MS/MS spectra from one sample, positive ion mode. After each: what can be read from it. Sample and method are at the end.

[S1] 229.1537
229.1541:100[C11H21N2O3+ (precursor)] 70.0653:48[C4H8N+ (loss of C7H13NO3)] 142.0854:41[C7H12NO2+ (loss of C4H9NO)] 60.0814:13[C3H10N+ (loss of C8H11NO3)] 58.0662:5[C3H8N+ (loss of C8H13NO3)] 114.0540:4[C5H8NO2+ (loss of C6H13NO)] 170.0779:3 126.0923:2[C7H12NO+ (loss of C4H9NO2)] 124.0729:2 124.0830:2 54.0330:2 69.0700:1
ID: Tentatively Tmap, CC(C(=O)N1CCCC1C(=O)[O-])[N+](C)(C)C (C11H21N2O3, [M]+). Likely class: Carboxylic acids and derivatives. tR 21.8 min.
Ranked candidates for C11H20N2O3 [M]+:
- Tmap, CC(C(=O)N1CCCC1C(=O)[O-])[N+](C)(C)C: 70%
- not listed: 30%

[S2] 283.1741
45.0345:100[C2H5O+] 89.0595:61[C4H9O2+ (loss of C8H18O5)] 133.0865:30[C6H13O3+ (loss of C6H14O4)] 177.0871:10 96.0637:10 121.1024:7
ID: Tentatively Hexaethylene glycol, OCCOCCOCCOCCOCCOCCO (C12H26O7, [M+H]+). Likely class: Organooxygen compounds. tR 23.4 min.
Ranked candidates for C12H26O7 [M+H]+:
- Hexaethylene glycol, OCCOCCOCCOCCOCCOCCO: 69%
- not listed: 31%

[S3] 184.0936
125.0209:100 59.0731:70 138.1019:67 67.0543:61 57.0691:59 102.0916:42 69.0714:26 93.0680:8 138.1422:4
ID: Precursor loses C3H9N to 125.0209. By mass alone: 138.1019 C7H12N3+, 57.0691 C4H9+. tR 21.8 min.

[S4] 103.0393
43.0184:100[C2H3O+ (loss of C2H4O2)] 57.0343:42[C3H5O+ (loss of CH2O2)] 85.0284:34[C4H5O2+ (loss of H2O)] 77.0405:20 42.0341:19 60.0771:14 41.0402:12
ID: Tentatively Acetoacetic acid, CC(=O)CC(=O)O (C4H6O3, [M+H]+). tR 23.4 min.
Ranked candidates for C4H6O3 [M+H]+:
- Acetoacetic acid, CC(=O)CC(=O)O: 60%
- not listed: 40%

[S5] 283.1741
45.0342:100[C2H5O+] 89.0602:75[C4H9O2+ (loss of C8H18O5)] 133.0838:12 95.0687:12 69.0695:10[C5H9+] 138.0482:8 254.1366:6 177.0870:4 181.0228:4 237.8212:3
ID: Tentatively Hexaethylene glycol, OCCOCCOCCOCCOCCOCCO (C12H26O7, [M+H]+). Likely class: Organooxygen compounds. tR 22.7 min.
Ranked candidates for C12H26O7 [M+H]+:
- Hexaethylene glycol, OCCOCCOCCOCCOCCOCCO: 68%
- not listed: 32%

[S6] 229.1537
229.1537:100[C11H21N2O3+ (precursor)] 70.0653:43[C4H8N+ pyrrolinium (proline/pyrrolidine immonium)] 142.0855:32[C7H12NO2+ (loss of C4H9NO)] 60.0814:14[C3H10N+ protonated trimethylamine] 114.0538:7[C5H8NO2+ (loss of C6H13NO)] 124.0753:6[C7H10NO+ (loss of C4H11NO2)] 58.0655:6[C3H8N+ (loss of C8H13NO3)] 170.0807:4[C8H12NO3+ (loss of C3H9N)] 59.0728:2 68.0493:1 126.0905:1
ID: Likely Tmap, CC(C(=O)N1CCCC1C(=O)[O-])[N+](C)(C)C (C11H21N2O3, [M]+). tR 21.2 min.
Ranked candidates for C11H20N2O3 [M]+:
- Tmap, CC(C(=O)N1CCCC1C(=O)[O-])[N+](C)(C)C: 70%
- not listed: 30%

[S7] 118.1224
59.0732:100 58.0653:71[C3H8N+ (loss of C3H8O)] 72.0807:52[C4H10N+ (loss of C2H6O)] 44.0503:30[C2H6N+ (loss of C4H10O)] 55.0542:22[C4H7+ (loss of C2H9NO)] 100.1119:20[C6H14N+ (loss of H2O)] 45.0340:19[C2H5O+ (loss of C4H11N)] 70.0664:8 74.0968:7[C4H12N+ (loss of C2H4O)] 118.1217:6[C6H16NO+ (precursor)] 91.0544:5 86.0962:5[C5H12N+ (loss of CH4O)] 46.0654:4[C2H8N+ (loss of C4H8O)]
ID: Likely N,N-Diethylethanolamine, CCN(CC)CCO (C6H15NO, [M+H]+). tR 21.7 min.
Ranked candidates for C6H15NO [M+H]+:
- N,N-Diethylethanolamine, CCN(CC)CCO: 79%
- not listed: 21%

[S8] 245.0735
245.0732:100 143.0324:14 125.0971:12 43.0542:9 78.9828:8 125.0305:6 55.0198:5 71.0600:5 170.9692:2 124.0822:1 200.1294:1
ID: Tentatively Antibiotic SF 1933, NC(=O)NC(C=O)C(O)C(O)C(O)CO (C7H14N2O6, [M+Na]+). tR 21.9 min.

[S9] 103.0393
43.0182:100[C2H3O+ (loss of C2H4O2)] 57.0336:26[C3H5O+ (loss of CH2O2)] 103.0389:13[C4H7O3+ (precursor)] 59.0718:8 60.0758:7 58.0666:6
ID: Tentatively Acetoacetic acid, CC(=O)CC(=O)O (C4H6O3, [M+H]+). tR 22.7 min.
Ranked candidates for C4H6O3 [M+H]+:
- Acetoacetic acid, CC(=O)CC(=O)O: 61%
- not listed: 39%

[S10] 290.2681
290.2670:100[C16H36NO3+ (precursor)] 242.2488:90[C15H32NO+ (loss of CH4O2)] 88.0747:17[C4H10NO+] 74.0600:17[C3H8NO+] 122.0810:15[C4H12NO3+ (loss of C12H24)] 58.0651:10[C3H8N+] 216.9823:9 86.0592:9[C4H8NO+] 57.0706:8[C4H9+] 118.0858:8[C5H12NO2+ (loss of C11H24O)] 106.0864:6[C4H12NO2+ (loss of C12H24O)] 69.0326:5[C4H5O+] 235.0957:5 203.1713:5
ID: Tentatively N,N-bis(2-hydroxyethyl)dodecan-1-amine oxide, CCCCCCCCCCCC[N+]([O-])(CCO)CCO or a related isomer (C16H35NO3, [M+H]+). Likely class: Organonitrogen compounds. tR 22.1 min.
Ranked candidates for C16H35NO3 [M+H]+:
- N,N-bis(2-hydroxyethyl)dodecan-1-amine oxide, CCCCCCCCCCCC[N+]([O-])(CCO)CCO: 30%
- not listed: 70%

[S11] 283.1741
45.0342:100[C2H5O+] 89.0595:68[C4H9O2+ (loss of C8H18O5)] 44.0510:15 85.1022:13[C6H13+ (loss of C6H14O7)] 193.0817:10 133.0844:7 177.0848:6 238.0919:5 212.1128:3
ID: Tentatively Hexaethylene glycol, OCCOCCOCCOCCOCCOCCO (C12H26O7, [M+H]+). Likely class: Organooxygen compounds. tR 21.3 min.
Ranked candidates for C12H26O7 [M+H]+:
- Hexaethylene glycol, OCCOCCOCCOCCOCCOCCO: 68%
- not listed: 32%

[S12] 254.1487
110.0713:100[C5H8N3+ (loss of C7H12O3)] 208.1448:81[C11H18N3O+ (loss of CH2O2)] 254.1506:43[C12H20N3O3+ (precursor)] 95.0609:35[C5H7N2+ (loss of C7H13NO3)] 156.0760:33[C6H10N3O2+ (loss of C6H10O)] 43.0180:25[C2H3O+] 209.1456:18 238.1025:17 193.1292:16 150.1007:14 83.0608:12[C4H7N2+ (loss of C8H13NO3)] 163.1234:11[C10H15N2+ (loss of C2H5NO3)] 194.1373:10 67.0544:9[C5H7+ (loss of C7H13N3O3)]
ID: [M+H]+ of C12H19N3O3; probably 2-(hexanoylamino)-3-(1H-imidazol-5-yl)propanoic acid, CCCCCC(=O)NC(Cc1cnc[nH]1)C(=O)O or a near isomer. Likely class: Carboxylic acids and derivatives. tR 21.8 min.

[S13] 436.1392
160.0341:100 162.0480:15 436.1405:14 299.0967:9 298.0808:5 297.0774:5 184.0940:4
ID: Formula candidates: C19H27NNaO7S+ (score 0.20, explains 100%). tR 23.6 min.

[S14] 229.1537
229.1531:100[C11H21N2O3+ (precursor)] 142.0860:37[C7H12NO2+ (loss of C4H9NO)] 70.0658:27[C4H8N+ (loss of C7H13NO3)] 60.0812:12[C3H10N+ (loss of C8H11NO3)] 58.0661:6[C3H8N+ (loss of C8H13NO3)] 124.0746:4[C7H10NO+ (loss of C4H11NO2)] 114.0569:3 98.0606:2[C5H8NO+ (loss of C6H13NO2)] 96.0809:2[C6H10N+ (loss of C5H11NO3)] 170.0820:2[C8H12NO3+ (loss of C3H9N)] 45.0578:2 126.0911:2[C7H12NO+ (loss of C4H9NO2)] 59.0729:1
ID: Tentatively Tmap, CC(C(=O)N1CCCC1C(=O)[O-])[N+](C)(C)C (C11H21N2O3, [M]+). Likely class: Carboxylic acids and derivatives. tR 22.9 min.
Ranked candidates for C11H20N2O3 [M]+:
- Tmap, CC(C(=O)N1CCCC1C(=O)[O-])[N+](C)(C)C: 70%
- not listed: 30%

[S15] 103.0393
43.0184:100[C2H3O+ (loss of C2H4O2)] 85.0289:27[C4H5O2+ (loss of H2O)] 57.0339:25[C3H5O+ (loss of CH2O2)] 59.0713:18 58.0655:8 61.0303:7 60.0781:4 41.0397:4 103.0405:3
ID: Tentatively Acetoacetic acid, CC(=O)CC(=O)O (C4H6O3, [M+H]+). tR 21.1 min.
Ranked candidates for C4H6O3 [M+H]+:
- Acetoacetic acid, CC(=O)CC(=O)O: 61%
- not listed: 39%

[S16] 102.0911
58.0655:100[C3H8N+ (loss of C2H4O)] 59.0733:65 102.0909:20[C5H12NO+ (precursor)]
ID: Tentatively Glycine betaine aldehyde, C[N+](C)(C)CC=O (C5H12NO, [M]+). tR 20.9 min.
Ranked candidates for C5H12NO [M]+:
- Glycine betaine aldehyde, C[N+](C)(C)CC=O: 51%
- not listed: 49%

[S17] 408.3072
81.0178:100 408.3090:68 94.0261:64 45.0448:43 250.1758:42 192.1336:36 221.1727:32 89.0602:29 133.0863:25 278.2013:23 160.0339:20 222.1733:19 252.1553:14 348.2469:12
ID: By mass alone: 133.0863 C6H13O3+, 89.0602 C4H9O2+. Often a marker: 133.0863 (polyethylene glycol unit), 89.0602 (polyethylene glycol unit); isomers are possible. tR 21.6 min.

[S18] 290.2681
242.2470:100[C15H32NO+ (loss of CH4O2)] 290.2672:98[C16H36NO3+ (precursor)] 58.0646:38[C3H8N+] 88.0766:34[C4H10NO+] 122.0803:17[C4H12NO3+ (loss of C12H24)] 101.0591:17[C5H9O2+ (loss of C11H27NO)] 57.0694:15[C4H9+] 216.9811:13 74.0593:9[C3H8NO+] 213.0700:6 232.1031:4 46.0406:4 56.0487:4 111.0418:4
ID: Tentatively N,N-bis(2-hydroxyethyl)dodecan-1-amine oxide, CCCCCCCCCCCC[N+]([O-])(CCO)CCO or a related isomer (C16H35NO3, [M+H]+). Likely class: Organonitrogen compounds. tR 20.8 min.
Ranked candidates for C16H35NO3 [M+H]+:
- N,N-bis(2-hydroxyethyl)dodecan-1-amine oxide, CCCCCCCCCCCC[N+]([O-])(CCO)CCO: 29%
- not listed: 71%

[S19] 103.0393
43.0184:100[C2H3O+ (loss of C2H4O2)] 57.0343:33[C3H5O+ (loss of CH2O2)] 59.0683:15 58.0662:10 103.0365:6 77.0369:4
ID: Tentatively Acetoacetic acid, CC(=O)CC(=O)O (C4H6O3, [M+H]+). tR 22.2 min.
Ranked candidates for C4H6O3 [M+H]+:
- Acetoacetic acid, CC(=O)CC(=O)O: 60%
- not listed: 40%

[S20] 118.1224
59.0732:100 58.0655:64[C3H8N+ (loss of C3H8O)] 72.0811:57[C4H10N+ (loss of C2H6O)] 55.0548:24[C4H7+ (loss of C2H9NO)] 44.0501:17[C2H6N+ (loss of C4H10O)] 74.0967:9[C4H12N+ (loss of C2H4O)] 45.0342:8[C2H5O+ (loss of C4H11N)] 100.1112:6[C6H14N+ (loss of H2O)] 118.1213:5[C6H16NO+ (precursor)] 70.0652:3 86.0978:3
ID: Likely N,N-Diethylethanolamine, CCN(CC)CCO (C6H15NO, [M+H]+). Likely class: Organonitrogen compounds. tR 23.1 min.
Ranked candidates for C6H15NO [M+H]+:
- N,N-Diethylethanolamine, CCN(CC)CCO: 79%
- not listed: 21%

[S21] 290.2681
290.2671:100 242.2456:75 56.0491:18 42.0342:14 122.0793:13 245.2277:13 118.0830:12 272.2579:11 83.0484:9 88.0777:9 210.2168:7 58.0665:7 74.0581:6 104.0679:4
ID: The ion is C16H36NO3+. A better scan would help confirm this. tR 22.7 min.

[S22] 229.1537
229.1543:100[C11H21N2O3+ (precursor)] 70.0654:42[C4H8N+ (loss of C7H13NO3)] 142.0848:38 60.0813:17[C3H10N+ (loss of C8H11NO3)] 114.0532:6 58.0650:6[C3H8N+ (loss of C8H13NO3)] 124.0748:5[C7H10NO+ (loss of C4H11NO2)] 96.0783:4 79.0525:3 107.0570:2 172.0866:2 126.0931:1 109.0966:1 85.0624:1
ID: The ion is C11H21N2O3+. A better scan would help confirm this. tR 23.4 min.
Ranked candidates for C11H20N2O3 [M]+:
- Tmap, CC(C(=O)N1CCCC1C(=O)[O-])[N+](C)(C)C: 30%
- not listed: 70%

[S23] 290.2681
290.2680:100[C16H36NO3+ (precursor)] 242.2491:98[C15H32NO+ (loss of CH4O2)] 58.0649:73[C3H8N+] 162.0479:58 88.0747:44[C4H10NO+] 174.1128:32 43.0553:32[C3H7+] 122.0827:31 56.0495:22[C3H6N+] 97.0737:21 213.0721:18 129.0521:16 101.0573:16 152.0723:16
ID: Ion C16H36NO3+, likely [M+H]+ of C16H35NO3; structure open. tR 21.6 min.
Ranked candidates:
- 16-hydroxypalmitic acid, O=C(O)CCCCCCCCCCCCCCCO as [M+NH4]+: 10%
- hydroxyhexadecanoate, CCCCCCCCCCCCCCC(O)C(=O)O as [M+NH4]+: 4%
- N,N-bis(2-hydroxyethyl)dodecan-1-amine oxide, CCCCCCCCCCCC[N+]([O-])(CCO)CCO as [M+H]+: 3%
- not listed: 83%

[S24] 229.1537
229.1537:100[C11H21N2O3+ (precursor)] 70.0652:48[C4H8N+ (loss of C7H13NO3)] 142.0854:48[C7H12NO2+ (loss of C4H9NO)] 60.0810:24[C3H10N+ (loss of C8H11NO3)] 58.0654:9[C3H8N+ (loss of C8H13NO3)] 124.0739:5 126.0906:4[C7H12NO+ (loss of C4H9NO2)] 96.0805:3[C6H10N+ (loss of C5H11NO3)] 114.0539:3[C5H8NO2+ (loss of C6H13NO)] 81.0704:2 148.0877:2 170.0772:2 112.1005:2 107.0608:1
ID: Tentatively Tmap, CC(C(=O)N1CCCC1C(=O)[O-])[N+](C)(C)C (C11H21N2O3, [M]+). Likely class: Carboxylic acids and derivatives. tR 22.3 min.
Ranked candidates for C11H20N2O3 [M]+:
- Tmap, CC(C(=O)N1CCCC1C(=O)[O-])[N+](C)(C)C: 70%
- not listed: 30%

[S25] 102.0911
58.0654:100[C3H8N+ (loss of C2H4O)] 59.0732:70 43.0550:15[C3H7+ (loss of C2H5NO)] 72.0420:5
ID: Tentatively Glycine betaine aldehyde, C[N+](C)(C)CC=O or a related isomer (C5H12NO, [M]+). tR 23.2 min.
Ranked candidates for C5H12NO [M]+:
- Glycine betaine aldehyde, C[N+](C)(C)CC=O: 11%
- not listed: 89%

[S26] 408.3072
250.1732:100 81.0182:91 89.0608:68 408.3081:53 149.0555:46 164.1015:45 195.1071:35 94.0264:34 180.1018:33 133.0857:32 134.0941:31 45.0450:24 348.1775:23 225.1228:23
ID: By mass alone: 89.0608 C4H9O2+. Often a marker: 89.0608 (polyethylene glycol unit); isomers are possible. tR 22.9 min.

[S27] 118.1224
59.0734:100 58.0652:89[C3H8N+ (loss of C3H8O)] 72.0808:40[C4H10N+ (loss of C2H6O)] 44.0501:31[C2H6N+ (loss of C4H10O)] 55.0546:30[C4H7+ (loss of C2H9NO)] 45.0338:18[C2H5O+ (loss of C4H11N)] 46.0659:9[C2H8N+ (loss of C4H8O)] 100.1108:9 118.1214:8[C6H16NO+ (precursor)] 70.0656:5[C4H8N+ (loss of C2H8O)] 74.0960:5[C4H12N+ (loss of C2H4O)] 57.0571:5
ID: Likely N,N-Diethylethanolamine, CCN(CC)CCO (C6H15NO, [M+H]+). Likely class: Organonitrogen compounds. tR 22.3 min.
Ranked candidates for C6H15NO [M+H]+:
- N,N-Diethylethanolamine, CCN(CC)CCO: 79%
- not listed: 21%

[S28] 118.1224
59.0736:100 58.0655:86[C3H8N+ (loss of C3H8O)] 44.0500:30[C2H6N+ (loss of C4H10O)] 72.0810:22[C4H10N+ (loss of C2H6O)] 100.1114:10[C6H14N+ (loss of H2O)] 45.0335:9[C2H5O+ (loss of C4H11N)] 55.0552:9[C4H7+ (loss of C2H9NO)] 74.0968:8[C4H12N+ (loss of C2H4O)] 118.1224:8[C6H16NO+ (precursor)] 91.0540:5
ID: Likely N,N-Diethylethanolamine, CCN(CC)CCO (C6H15NO, [M+H]+). Likely class: Organonitrogen compounds. tR 21.2 min.
Ranked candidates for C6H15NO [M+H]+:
- N,N-Diethylethanolamine, CCN(CC)CCO: 80%
- not listed: 20%

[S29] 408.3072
81.0192:100[CH5O4+] 221.1737:69[C11H25O4+ (loss of C13H17N)] 250.1760:41 195.1211:36 45.0344:26[C2H5O+] 133.0853:24 94.0265:23 390.2231:22 225.1189:21 118.0828:20 278.1707:20 206.1480:19 95.0326:19 116.0411:18
ID: Tentative composition C24H42NO4+. This spectrum alone may not be enough to confirm it. tR 22.3 min.
Ranked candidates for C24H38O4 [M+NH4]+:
- 12-Ketolithocholic acid, CC(CCC(=O)O)C1CCC2C3CCC4CC(O)CCC4(C)C3CC(=O)C12C: 26%
- 7beta-Hydroxy-12-oxo-5beta-cholan-24-oic Acid, CC(CCC(=O)O)C1CCC2C3C(O)CC4CCCCC4(C)C3CC(=O)C12C: 3%
- 3a,7k-chenodeoxy-cholic-acid, CC(CCC(=O)O)C1CCC2C3C(=O)CC4CC(O)CCC4(C)C3CCC12C: 3%
- not listed: 68%

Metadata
Source: Homo sapiens
Mass spectrometer: 6545 Q-TOF LC/MS
Study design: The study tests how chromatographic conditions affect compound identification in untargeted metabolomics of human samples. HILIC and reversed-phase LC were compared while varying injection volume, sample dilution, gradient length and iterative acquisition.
Sample: dose: 10 uL injection
Project: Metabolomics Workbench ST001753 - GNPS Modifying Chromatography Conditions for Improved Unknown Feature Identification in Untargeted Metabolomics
